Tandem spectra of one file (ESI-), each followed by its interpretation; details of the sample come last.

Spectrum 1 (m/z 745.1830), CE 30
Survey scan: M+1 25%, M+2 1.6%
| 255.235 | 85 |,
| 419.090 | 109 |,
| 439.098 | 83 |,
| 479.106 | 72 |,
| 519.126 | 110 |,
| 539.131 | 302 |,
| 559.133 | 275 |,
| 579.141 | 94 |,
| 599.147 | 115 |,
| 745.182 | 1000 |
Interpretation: Tentative formulas, best first: C25H38N4O20P- (score 0.22, explains 81%). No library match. Observed at 13.2 min.

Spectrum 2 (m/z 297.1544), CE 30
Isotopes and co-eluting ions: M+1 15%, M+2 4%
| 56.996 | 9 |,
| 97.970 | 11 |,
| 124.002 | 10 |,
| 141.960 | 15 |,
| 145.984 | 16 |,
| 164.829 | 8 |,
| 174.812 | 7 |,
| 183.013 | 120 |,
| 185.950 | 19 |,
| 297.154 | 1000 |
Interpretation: Likely formula C16H26O3S ([M-H]-, ion C16H25O3S-). Likely class: Benzene and substituted derivatives. This scan alone may not settle the call. Confidence 0.93. Observed at 13.2 min.
Candidates for C16H26O3S [M-H]-, with the chance of each: 4-decan-3-ylbenzenesulfonic acid, CCCCCCCC(CC)c1ccc(S(=O)(=O)O)cc1 (17%); 4-decan-2-ylbenzenesulfonic acid, CCCCCCCCC(C)c1ccc(S(=O)(=O)O)cc1 (6%); 4-decylbenzenesulfonic acid, CCCCCCCCCCc1ccc(S(=O)(=O)O)cc1 (4%); 4-decan-5-ylbenzenesulfonic acid, CCCCCC(CCCC)c1ccc(S(=O)(=O)O)cc1 (4%); C10-LAS, CCCCCCC(CCC)c1ccc(S(=O)(=O)O)cc1 (3%); not listed (66%)

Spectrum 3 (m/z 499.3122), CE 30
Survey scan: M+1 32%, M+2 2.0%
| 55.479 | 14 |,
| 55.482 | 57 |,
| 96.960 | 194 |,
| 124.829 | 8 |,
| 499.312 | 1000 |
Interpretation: Likely formula C27H48O6S ([M-H]-, ion C27H47O6S-). Confidence 0.96. Observed at 13.2 min.
Candidates for C27H48O6S [M-H]-, with the chance of each: CC(C)CCCC(C)C1CCC2C3CC(O)C4(O)CC(OS(=O)(=O)O)CCC4(C)C3CCC12C (18%); CC(C)C(CCC(C)C1CCC2C3C(O)CC4CC(O)CCC4(C)C3CCC12C)OS(=O)(=O)O (11%); CC(CCC(O)(OS(=O)(=O)O)C(C)C)C1CCC2C3C(O)CC4CCCCC4(C)C3CCC12C (6%); not listed (65%)

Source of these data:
Instrument: Thermo Scientific Q Exactive Plus
Repository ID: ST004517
